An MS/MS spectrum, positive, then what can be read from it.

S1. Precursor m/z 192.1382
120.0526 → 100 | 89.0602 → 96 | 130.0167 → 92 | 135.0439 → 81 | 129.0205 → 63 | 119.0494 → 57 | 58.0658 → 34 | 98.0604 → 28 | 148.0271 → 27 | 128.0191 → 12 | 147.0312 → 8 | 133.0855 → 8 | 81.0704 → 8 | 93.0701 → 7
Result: Composition C12H18NO+; not identified further. This scan alone may not settle the call. Some main peaks are unassigned, so the spectrum may be mixed. Eluted at 9.2 min.

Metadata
Species named by the depositors: Water
Sample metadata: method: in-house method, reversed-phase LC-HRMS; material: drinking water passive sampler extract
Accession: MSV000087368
